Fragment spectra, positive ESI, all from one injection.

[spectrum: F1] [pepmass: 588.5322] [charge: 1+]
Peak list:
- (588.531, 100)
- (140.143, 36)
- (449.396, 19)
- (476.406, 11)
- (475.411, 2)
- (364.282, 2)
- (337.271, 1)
Tentative formulas, best first: C38H70NO3+, score 0.78. If right, neutral C38H69NO3, [M+H]+. Under C38H70NO3+: peaks explained: 476.406 C30H54NO3+, 475.411 C31H55O3+, 449.396 C29H53O3+, 140.143 C9H18N+. Elutes at 1181 s.

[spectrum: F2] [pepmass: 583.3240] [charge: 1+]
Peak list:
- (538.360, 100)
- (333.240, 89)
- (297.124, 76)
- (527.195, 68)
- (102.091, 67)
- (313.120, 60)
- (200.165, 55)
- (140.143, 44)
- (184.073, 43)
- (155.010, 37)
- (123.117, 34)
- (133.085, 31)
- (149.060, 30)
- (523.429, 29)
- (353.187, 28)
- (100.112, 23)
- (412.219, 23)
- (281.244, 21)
By mass alone: 140.143 C9H18N+, 123.117 C9H15+, 100.112 C6H14N+. Elutes at 1183 s.

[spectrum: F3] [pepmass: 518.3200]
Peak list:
- (459.247, 100) C21H41NaO7P+
- (104.107, 58) C5H14NO+
- (146.982, 13) C2H5NaO4P+
- (313.273, 9) C19H37O3+
- (379.318, 6) C22H44NaO3+
- (518.321, 4) C24H50NNaO7P+ (precursor)
- (140.143, 3)
Probably LPC 16:0, C24H50NO7P, as [M+Na]+. Estimated probability 0.73. Elutes at 1187 s.

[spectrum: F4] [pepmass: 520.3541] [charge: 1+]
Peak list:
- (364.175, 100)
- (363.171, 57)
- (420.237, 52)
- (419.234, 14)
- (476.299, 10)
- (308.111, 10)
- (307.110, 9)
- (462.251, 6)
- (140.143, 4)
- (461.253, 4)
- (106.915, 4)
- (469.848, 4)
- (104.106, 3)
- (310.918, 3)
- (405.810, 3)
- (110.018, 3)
Ion formula probably C30H51NO4P+. This scan alone may not settle the call. Much of the strong signal is not assigned to this ion. Elutes at 1187 s.

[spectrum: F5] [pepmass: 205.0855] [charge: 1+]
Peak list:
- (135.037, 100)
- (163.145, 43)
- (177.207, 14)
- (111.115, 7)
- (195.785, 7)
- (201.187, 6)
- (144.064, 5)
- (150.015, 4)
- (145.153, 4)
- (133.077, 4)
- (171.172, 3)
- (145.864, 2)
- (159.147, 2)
Ion formula C12H13O3+; adduct and structure open. This scan alone may not settle the call. Much of the strong signal is not assigned to this ion. Elutes at 1192 s.

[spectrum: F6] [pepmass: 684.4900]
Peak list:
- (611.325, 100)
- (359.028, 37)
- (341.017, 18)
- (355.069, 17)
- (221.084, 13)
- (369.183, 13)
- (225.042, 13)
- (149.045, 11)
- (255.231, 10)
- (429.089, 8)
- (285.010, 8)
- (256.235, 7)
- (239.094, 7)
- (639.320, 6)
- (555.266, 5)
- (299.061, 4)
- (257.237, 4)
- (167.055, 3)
Reads as siloxane background ion. Estimated probability 0.95. Elutes at 1211 s.

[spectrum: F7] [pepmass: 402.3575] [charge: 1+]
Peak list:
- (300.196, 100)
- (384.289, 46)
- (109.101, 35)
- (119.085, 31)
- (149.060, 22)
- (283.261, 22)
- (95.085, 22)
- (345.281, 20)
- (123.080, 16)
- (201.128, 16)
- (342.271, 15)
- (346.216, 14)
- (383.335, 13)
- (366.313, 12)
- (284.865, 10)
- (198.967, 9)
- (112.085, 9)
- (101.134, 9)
Ion formula probably C23H48NO4+. This scan alone may not settle the call. Elutes at 1212 s.

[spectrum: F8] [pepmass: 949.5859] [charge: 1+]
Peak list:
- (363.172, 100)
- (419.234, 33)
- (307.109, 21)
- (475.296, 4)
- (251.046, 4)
Ion formula probably C56H87O8P2+. Estimated probability 0.68. Elutes at 1213 s.
Possible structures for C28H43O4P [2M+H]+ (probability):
- bis(2,4-ditert-butylphenyl) hydrogen phosphate, CC(C)(C)c1ccc(OP(=O)(O)Oc2ccc(C(C)(C)C)cc2C(C)(C)C)c(C(C)(C)C)c1, p=0.30
- something else, p=0.70

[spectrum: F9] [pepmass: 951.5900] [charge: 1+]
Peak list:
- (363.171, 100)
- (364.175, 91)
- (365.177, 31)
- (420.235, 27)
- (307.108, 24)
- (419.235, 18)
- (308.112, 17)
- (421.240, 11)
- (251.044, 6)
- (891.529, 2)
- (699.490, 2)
Ion formula probably C56H87O8P2+. What was isolated is the M+2 isotope of that ion. Estimated probability 0.60. Elutes at 1218 s.

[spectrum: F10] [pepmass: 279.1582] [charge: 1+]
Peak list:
- (149.023, 100) C8H5O3+
- (261.221, 7)
- (95.085, 6) C7H11+
- (109.101, 5) C8H13+
- (123.117, 5) C9H15+
- (214.167, 5)
- (135.117, 5) C10H15+
- (151.111, 4) C10H15O+
- (140.143, 3)
- (139.111, 3)
- (121.101, 3)
- (209.153, 3)
- (137.132, 3)
- (195.137, 3)
- (223.171, 3)
- (181.122, 2)
- (149.133, 2)
- (270.231, 2)
C16H23O4+; most likely C16H22O4 as [M+H]+. No structure assigned. Class: Benzene and substituted derivatives. Estimated probability 0.94. Elutes at 1221 s.
Possible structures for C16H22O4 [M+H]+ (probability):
- Dibutyl phthalate, CCCCOC(=O)c1ccccc1C(=O)OCCCC, p=0.30
- Diisobutyl phthalate, CC(C)COC(=O)c1ccccc1C(=O)OCC(C)C, p=0.07
- MEHP, CCCCC(CC)COC(=O)c1ccccc1C(=O)O, p=0.05
- something else, p=0.58

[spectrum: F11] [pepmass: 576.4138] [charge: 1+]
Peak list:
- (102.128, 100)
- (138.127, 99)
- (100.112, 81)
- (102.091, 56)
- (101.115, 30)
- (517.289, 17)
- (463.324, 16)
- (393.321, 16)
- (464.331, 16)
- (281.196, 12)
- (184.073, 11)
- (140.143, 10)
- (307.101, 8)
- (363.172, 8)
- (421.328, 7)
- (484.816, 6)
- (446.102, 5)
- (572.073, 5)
By mass alone: 140.143 C9H18N+, 138.127 C9H16N+, 102.128 C6H16N+, 100.112 C6H14N+. Elutes at 1222 s.

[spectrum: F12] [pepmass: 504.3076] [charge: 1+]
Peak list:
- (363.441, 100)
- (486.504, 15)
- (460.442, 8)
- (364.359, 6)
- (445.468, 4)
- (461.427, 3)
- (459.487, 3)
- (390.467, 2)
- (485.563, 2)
Ion formula C25H47NO7P+; adduct and structure open. This scan alone may not settle the call. Much of the strong signal is not assigned to this ion. Elutes at 1233 s.

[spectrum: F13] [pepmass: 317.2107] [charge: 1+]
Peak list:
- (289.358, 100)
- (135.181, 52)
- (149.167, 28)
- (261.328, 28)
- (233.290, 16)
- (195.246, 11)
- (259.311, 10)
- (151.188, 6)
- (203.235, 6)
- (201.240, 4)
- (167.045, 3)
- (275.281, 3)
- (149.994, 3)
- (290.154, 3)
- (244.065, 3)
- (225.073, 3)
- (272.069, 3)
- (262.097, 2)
Ion formula C20H29O3+; adduct and structure open. This scan alone may not settle the call. Much of the strong signal is not assigned to this ion. Elutes at 1236 s.

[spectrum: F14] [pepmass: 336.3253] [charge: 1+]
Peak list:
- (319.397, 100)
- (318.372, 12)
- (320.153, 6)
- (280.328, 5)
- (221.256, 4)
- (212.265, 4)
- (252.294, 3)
Ion formula C22H42NO+; adduct and structure open. This scan alone may not settle the call. Much of the strong signal is not assigned to this ion. Elutes at 1237 s.

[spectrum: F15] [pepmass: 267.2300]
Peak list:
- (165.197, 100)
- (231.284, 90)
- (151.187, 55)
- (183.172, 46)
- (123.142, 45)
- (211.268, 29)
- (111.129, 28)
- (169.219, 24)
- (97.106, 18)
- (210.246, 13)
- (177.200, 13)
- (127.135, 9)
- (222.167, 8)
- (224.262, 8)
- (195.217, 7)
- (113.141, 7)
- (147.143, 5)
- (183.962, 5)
Ion formula C17H31O2+; adduct and structure open. This scan alone may not settle the call. Much of the strong signal is not assigned to this ion. Elutes at 1240 s.

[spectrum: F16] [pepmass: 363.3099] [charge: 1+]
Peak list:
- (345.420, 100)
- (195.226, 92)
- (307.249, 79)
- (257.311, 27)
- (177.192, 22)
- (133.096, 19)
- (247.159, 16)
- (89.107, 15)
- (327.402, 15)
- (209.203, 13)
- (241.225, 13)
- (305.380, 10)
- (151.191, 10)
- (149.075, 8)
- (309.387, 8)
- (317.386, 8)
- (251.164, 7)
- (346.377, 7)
Ion formula probably C20H43O5+. This scan alone may not settle the call. Much of the strong signal is not assigned to this ion. Elutes at 1243 s.

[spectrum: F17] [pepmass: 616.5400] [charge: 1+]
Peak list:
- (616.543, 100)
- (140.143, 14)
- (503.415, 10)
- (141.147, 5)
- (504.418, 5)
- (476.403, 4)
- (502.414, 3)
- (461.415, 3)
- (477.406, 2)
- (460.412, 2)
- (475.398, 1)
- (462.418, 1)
Reads as inorganic or metal-containing ion. This scan alone may not settle the call. Estimated probability 0.78. Elutes at 1250 s.

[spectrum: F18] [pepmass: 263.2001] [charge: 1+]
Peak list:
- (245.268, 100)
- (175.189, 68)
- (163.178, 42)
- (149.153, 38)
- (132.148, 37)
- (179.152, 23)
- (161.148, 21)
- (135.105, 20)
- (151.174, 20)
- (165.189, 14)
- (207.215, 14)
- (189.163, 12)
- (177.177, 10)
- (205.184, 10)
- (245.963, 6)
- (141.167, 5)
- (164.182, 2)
Ion formula C17H27O2+; adduct and structure open. This scan alone may not settle the call. Much of the strong signal is not assigned to this ion. Elutes at 1250 s.

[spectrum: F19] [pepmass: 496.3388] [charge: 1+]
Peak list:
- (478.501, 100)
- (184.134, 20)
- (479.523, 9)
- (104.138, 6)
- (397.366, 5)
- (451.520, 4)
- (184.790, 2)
Ion formula probably C24H51NO7P+. Possibly formed in the source. Much of the strong signal is not assigned to this ion. Elutes at 1251 s.

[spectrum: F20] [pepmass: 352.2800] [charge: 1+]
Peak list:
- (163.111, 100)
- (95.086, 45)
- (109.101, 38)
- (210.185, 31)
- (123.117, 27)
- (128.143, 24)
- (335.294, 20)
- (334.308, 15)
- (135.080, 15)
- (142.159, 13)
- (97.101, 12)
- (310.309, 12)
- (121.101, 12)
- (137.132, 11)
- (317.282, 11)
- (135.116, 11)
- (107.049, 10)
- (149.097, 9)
By mass alone: 149.097 C10H13O+, 142.159 C9H20N+, 137.132 C10H17+, 135.116 C10H15+, 128.143 C8H18N+, 123.117 C9H15+, 121.101 C9H13+, 109.101 C8H13+, 97.101 C7H13+, 95.086 C7H11+. Elutes at 1251 s.

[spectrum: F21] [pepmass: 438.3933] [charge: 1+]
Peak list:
- (385.346, 100) C27H45O+
- (367.335, 58) C27H43+
- (116.107, 21)
- (123.117, 17) C9H15+
- (109.101, 16) C8H13+
- (273.221, 14)
- (95.085, 13) C7H11+
- (149.060, 11) C9H9O2+
- (257.227, 10)
- (140.143, 9)
- (285.258, 9)
- (378.241, 8)
- (111.116, 8) C8H15+
- (150.063, 8)
- (147.117, 8) C11H15+
- (420.389, 8)
- (135.117, 7) C10H15+
- (113.001, 7)
Ion formula probably C27H52NO3+. Estimated probability 0.78. Elutes at 1253 s.

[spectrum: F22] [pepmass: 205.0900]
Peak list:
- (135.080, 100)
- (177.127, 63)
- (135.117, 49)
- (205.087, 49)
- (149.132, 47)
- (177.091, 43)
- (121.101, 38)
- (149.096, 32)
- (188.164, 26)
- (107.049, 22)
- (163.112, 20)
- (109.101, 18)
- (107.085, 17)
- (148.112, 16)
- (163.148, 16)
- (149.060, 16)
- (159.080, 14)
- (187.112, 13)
By mass alone: 109.101 C8H13+. Elutes at 1259 s.

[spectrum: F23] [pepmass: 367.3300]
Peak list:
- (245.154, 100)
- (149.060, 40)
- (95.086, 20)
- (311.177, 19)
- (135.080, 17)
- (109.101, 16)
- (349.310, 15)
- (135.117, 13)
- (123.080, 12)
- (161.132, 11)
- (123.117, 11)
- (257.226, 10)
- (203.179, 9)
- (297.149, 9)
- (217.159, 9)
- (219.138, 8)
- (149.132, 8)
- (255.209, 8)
By mass alone: 161.132 C12H17+, 149.132 C11H17+, 135.117 C10H15+, 123.117 C9H15+, 109.101 C8H13+, 95.086 C7H11+. Elutes at 1261 s.

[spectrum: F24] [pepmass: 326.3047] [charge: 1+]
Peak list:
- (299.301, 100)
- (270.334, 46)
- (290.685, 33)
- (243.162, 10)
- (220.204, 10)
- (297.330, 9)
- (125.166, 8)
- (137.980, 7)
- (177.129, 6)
Ion formula C20H40NO2+; adduct and structure open. Much of the strong signal is not assigned to this ion. Elutes at 1273 s.

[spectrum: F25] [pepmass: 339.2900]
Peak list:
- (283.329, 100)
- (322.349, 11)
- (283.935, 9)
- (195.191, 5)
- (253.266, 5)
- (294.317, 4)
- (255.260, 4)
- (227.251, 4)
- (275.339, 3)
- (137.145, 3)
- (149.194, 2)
Ion formula C21H39O3+; adduct and structure open. This scan alone may not settle the call. Much of the strong signal is not assigned to this ion. Elutes at 1281 s.

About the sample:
Sample origin: Homo sapiens
Instrument: LTQ Orbitrap Velos
This injection: material: primary human airway epithelial cells; treatment: icMERS-CoV infection; method: lipidomics LC-MS/MS positive mode, HSS T3 column, LTQ Orbitrap Velos; time: 36 h
Project: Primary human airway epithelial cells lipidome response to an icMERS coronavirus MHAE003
